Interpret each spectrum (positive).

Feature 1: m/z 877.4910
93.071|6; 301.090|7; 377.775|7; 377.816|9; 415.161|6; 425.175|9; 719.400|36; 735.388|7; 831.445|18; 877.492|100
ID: Small ions: 93.071 C7H9+. RT = 4.8 min

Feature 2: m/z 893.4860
67.055|6 C5H7+; 91.040|6 C3H7O3+; 301.091|16 C8H17N2O10+; 465.210|7; 689.350|7 C32H53N2O14+; 749.403|8; 775.419|19; 807.407|16; 847.442|14 C40H67N2O17+ loss of C2H6O; 893.485|100 C42H73N2O18+ (precursor)
ID: Best ion formula, uncertain: C42H73N2O18+. This ion alone may not settle the call. (p = 0.63). RT = 5.0 min

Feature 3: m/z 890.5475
67.055|100 C5H7+; 79.055|70 C6H7+; 81.071|77 C6H9+; 91.055|61 C7H7+; 93.071|67 C7H9+; 95.086|51 C7H11+; 105.070|41 C8H9+; 107.086|53 C8H11+; 109.102|46 C8H13+; 119.086|42 C9H11+
ID: Best ion formula, uncertain: C45H80NO16+. (p = 0.56). RT = 5.0 min

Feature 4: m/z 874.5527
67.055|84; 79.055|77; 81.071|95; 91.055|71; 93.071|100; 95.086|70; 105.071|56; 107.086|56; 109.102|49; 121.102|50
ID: Small ions: 121.102 C9H13+, 109.102 C8H13+, 107.086 C8H11+, 105.071 C8H9+, 95.086 C7H11+, 93.071 C7H9+, 91.055 C7H7+, 81.071 C6H9+, 79.055 C6H7+, 67.055 C5H7+. Commonly read as 91.055 (benzyl or tropylium), though other structures fit. RT = 5.0 min

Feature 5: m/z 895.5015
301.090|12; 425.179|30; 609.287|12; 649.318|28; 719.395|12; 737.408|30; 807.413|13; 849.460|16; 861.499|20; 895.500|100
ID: Neutral losses: C2H6O to 849.460. RT = 5.1 min

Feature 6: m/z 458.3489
71.087|46 C5H11+; 85.102|18 C6H13+; 89.061|74; 121.065|52 C8H9O+; 133.087|47; 165.092|30 C10H13O2+; 209.118|9 C12H17O3+; 247.206|14 C17H27O+; 315.181|100 C16H27O6+ loss of C9H21N; 441.322|99 C25H45O6+ loss of NH3
ID: [M+NH4]+ of C25H44O6; a weak lead is CCCCCCC(C)(C)c1ccc(OCCOCCOCCOCCOCCO)cc1 or something close to it. Likely class: Benzene and substituted derivatives. (p = 0.52). RT = 5.3 min.
Structure candidates for C25H44O6 [M+NH4]+, most likely first: CCCCCCC(C)(C)c1ccc(OCCOCCOCCOCCOCCO)cc1: 40% | CCCCCCCCCc1ccc(OCCOCCOCCOCCOCCO)cc1: 12% | CCC(C)CCC(CC)c1ccc(OCCOCCOCCOCCOCCO)cc1: 3% | not listed: 45%

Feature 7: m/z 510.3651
57.071|54 C4H9+; 71.087|70 C5H11+; 81.071|27 C6H9+; 85.102|33 C6H13+; 95.086|46 C7H11+; 109.102|24 C8H13+; 239.237|50 C16H31O+; 313.274|100 C19H37O3+ loss of C6H15NO6; 331.285|53 C19H39O4+ loss of C6H13NO5; 401.291|70 C22H41O6+ loss of C3H11NO3
ID: [M+NH4]+ of C25H48O9; a weak lead is CCCCCCCCCCCCCCCC(=O)OCC1OC(OCC(O)CO)C(O)C(O)C1O or something close to it. (p = 0.51). RT = 5.3 min.
Structure candidates for C25H48O9 [M+NH4]+, most likely first: CCCCCCCCCCCCCCCC(=O)OCC1OC(OCC(O)CO)C(O)C(O)C1O: 23% | not listed: 77%

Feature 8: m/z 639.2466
465.192|8; 479.204|8 C26H29N3O6+•; 507.242|5; 517.223|14; 535.235|9; 552.238|18; 561.213|7; 579.224|7 C33H31N4O6+ loss of C2H4O2; 621.232|10; 639.246|100 C35H35N4O8+ (precursor)
ID: Likely formula C35H34N4O8 ([M+H]+, ion C35H35N4O8+). Likely class: Tetrapyrroles and derivatives. (p = 0.93). RT = 5.3 min

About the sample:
Organism: Nuxia coriacea
Mass spectrometer: Q Exactive
Preparation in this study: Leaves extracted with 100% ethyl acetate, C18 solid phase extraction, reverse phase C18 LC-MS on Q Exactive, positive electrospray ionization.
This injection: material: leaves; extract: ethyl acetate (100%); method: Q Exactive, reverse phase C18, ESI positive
Title: sdiv ecometabolomics toydataset
